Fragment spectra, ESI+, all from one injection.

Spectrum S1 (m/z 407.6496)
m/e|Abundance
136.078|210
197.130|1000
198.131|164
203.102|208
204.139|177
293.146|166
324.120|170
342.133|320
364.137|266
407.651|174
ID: No confident formula. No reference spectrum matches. Retention time: 5.8 min.

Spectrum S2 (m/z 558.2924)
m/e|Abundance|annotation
120.083|65|
155.083|208|C7H11N2O2+
183.076|392|C8H11N2O3+
183.154|79|
184.083|68|
229.154|1000|
230.158|165|
244.126|63|C5H18N5O6+
302.148|129|
330.143|72|
ID: C28H40N5O7+; most likely C28H39N5O7 as [M+H]+. No structure assigned. Retention time: 5.9 min.

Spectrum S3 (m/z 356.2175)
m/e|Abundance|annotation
129.067|315|
132.103|139|C6H14NO2+
154.160|450|C10H20N+
197.129|1000|C10H17N2O2+
197.166|160|C11H21N2O+
198.133|97|
199.089|88|
211.180|209|C12H23N2O+
243.170|410|C12H23N2O3+
244.172|80|
ID: Tentative composition C17H30N3O5+. Retention time: 5.6 min.

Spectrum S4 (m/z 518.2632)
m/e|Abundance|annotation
147.078|188|
162.093|398|
175.108|208|C7H15N2O3+
197.128|183|
203.085|246|
213.071|192|
229.154|1000|C11H21N2O3+
230.160|174|
231.081|452|
261.162|516|
ID: Tentative composition C22H40N5O7S+. This spectrum alone may not be enough to confirm it. Retention time: 5.6 min.

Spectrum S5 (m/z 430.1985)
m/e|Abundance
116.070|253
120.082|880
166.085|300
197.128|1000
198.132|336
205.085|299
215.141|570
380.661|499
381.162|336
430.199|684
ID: Low-mass fragments fit 120.082 C8H10N+, 116.070 C5H10NO2+. No confident formula. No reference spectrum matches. Retention time: 5.5 min.

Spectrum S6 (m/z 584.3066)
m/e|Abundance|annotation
120.083|254|
181.098|142|C9H13N2O2+
183.148|111|
209.092|103|C10H13N2O3+
217.134|92|C13H17N2O+
229.154|1000|
230.158|122|
245.129|97|C14H17N2O2+
263.139|77|C14H19N2O3+
376.219|93|C15H30N5O6+
ID: C30H42N5O7+; most likely C30H41N5O7 as [M+H]+. No structure assigned. Likely class: Polypeptides. Retention time: 5.9 min.

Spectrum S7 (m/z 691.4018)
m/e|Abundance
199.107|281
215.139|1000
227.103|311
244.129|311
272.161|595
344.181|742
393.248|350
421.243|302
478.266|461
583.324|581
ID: No confident formula. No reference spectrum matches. Retention time: 5.5 min.

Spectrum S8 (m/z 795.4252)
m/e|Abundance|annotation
203.103|231|
230.114|1000|
231.117|101|
340.149|102|
354.165|364|C16H24N3O6+
411.187|171|
439.254|265|
467.249|450|
468.252|113|
566.316|120|
ID: C36H59N8O12+; most likely C36H58N8O12 as [M+H]+. No structure assigned. Retention time: 5.8 min.
Ranked candidates for C36H58N8O12 [M+H]+: CCC(C)C(NC(=O)C(CCC(=O)O)NC(=O)C(CC(C)C)NC(=O)C1CCC(=O)N1)C(=O)NC(C(=O)N1CCCC1C(=O)NC(CC(N)=O)C(=O)O)C(C)C (in silico) 0.08; CCC(C)C(NC(=O)C1CCC(=O)N1)C(=O)NC(CCC(=O)O)C(=O)NC(C(=O)NC(C(=O)N1CCCC1C(=O)NC(CC(N)=O)C(=O)O)C(C)C)C(C)CC (in silico) 0.03; other 0.89

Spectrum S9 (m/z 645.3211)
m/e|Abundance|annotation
229.156|44|
252.096|39|C9H15N3NaO4+
349.146|74|
389.178|77|
417.173|57|
435.185|39|
462.231|159|
532.238|386|
533.238|77|
645.322|1000|precursor
ID: C29H46N6NaO9+; most likely C29H46N6O9 as [M+Na]+. No structure assigned. Retention time: 5.9 min.

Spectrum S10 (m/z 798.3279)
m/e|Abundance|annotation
203.104|85|
230.114|204|
354.165|89|
411.185|48|
439.253|54|
459.185|165|
467.249|86|
711.296|63|
780.318|48|C35H47N7NaO12+
798.328|1000|precursor
ID: C35H49N7NaO13+; most likely C35H49N7O13 as [M+Na]+. No structure assigned. Another ion of the same compound would help confirm this. Retention time: 5.8 min.

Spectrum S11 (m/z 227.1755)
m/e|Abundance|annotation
98.099|101|
113.038|61|C9H5+
114.044|46|
114.093|263|
126.094|46|
154.160|1000|C10H20N+
155.164|123|
182.154|376|C11H20NO+
199.180|184|C11H23N2O+
227.175|177|precursor
ID: Tentative composition C12H23N2O2+. This spectrum alone may not be enough to confirm it. Retention time: 5.8 min.
Ranked candidates for C12H22N2O2 [M+H]+: Cyclo(L-leucyl-leucyl), CC(C)CC1NC(=O)C(CC(C)C)NC1=O 0.35; Cyclo-(Leu-Ile), CCC(C)C1N=C(O)C(CC(C)C)N=C1O 0.04; cyclo(L-isoleucyl-isoleucyl), CCC(C)C1NC(=O)C(C(C)CC)NC1=O 0.03; other 0.58

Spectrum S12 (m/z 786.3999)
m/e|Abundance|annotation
215.139|179|C10H19N2O3+
217.135|207|C13H17N2O+
227.102|340|
229.154|335|C11H21N2O3+
244.130|259|
245.116|350|
296.162|147|
344.182|1000|
345.185|149|
583.319|123|
ID: C38H56N7O11+; most likely C38H55N7O11 as [M+H]+. No structure assigned. A better scan would help confirm this. Retention time: 6.0 min.

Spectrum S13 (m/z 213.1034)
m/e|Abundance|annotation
98.061|129|
144.082|218|C10H10N+
154.075|216|
167.075|389|
168.080|1000|C12H10N+
169.083|215|
195.093|282|C13H11N2+
196.076|291|C13H10NO+
198.078|182|C12H10N2O+•
213.102|284|precursor
ID: Tentative composition C13H13N2O+. This spectrum alone may not be enough to confirm it. Retention time: 6.0 min.

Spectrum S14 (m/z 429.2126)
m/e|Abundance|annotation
130.067|412|
132.082|543|C9H10N+
159.093|600|
169.078|320|
187.088|788|C11H11N2O+
225.102|713|C14H13N2O+
227.152|314|
253.103|185|C20H13+
270.125|1000|C15H16N3O2+
280.118|188|C14H18NO5+
ID: C22H29N4O5+; most likely C22H28N4O5 as [M+H]+. No structure assigned. Retention time: 6.1 min.
Ranked candidates for C22H28N4O5 [M+H]+: CC(C)CC(NC(=O)C(Cc1c[nH]c2ccccc12)NC(=O)C1CCC(=O)N1)C(=O)O (in silico) 0.08; CCC(C)C(NC(=O)C(Cc1c[nH]c2ccccc12)NC(=O)C1CCC(=O)N1)C(=O)O (in silico) 0.04; other 0.88

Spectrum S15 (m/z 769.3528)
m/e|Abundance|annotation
212.105|68|C12H15NNaO+
215.138|69|
229.154|183|
230.115|113|
244.128|47|
245.111|66|
626.285|43|
672.302|123|
673.304|56|
769.353|1000|precursor
ID: Tentative composition C39H50N6NaO9+. Another ion of the same compound would help confirm this. Retention time: 6.0 min.

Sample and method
Organism: Staphylococcus aureus
Instrument: maXis
Material: culture supernatant XAD16 extract
Strain: JE2
Setting: anaerobic culture
Method: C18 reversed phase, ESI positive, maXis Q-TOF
Medium: BHI liquid medium
Treatment: monoculture
Title: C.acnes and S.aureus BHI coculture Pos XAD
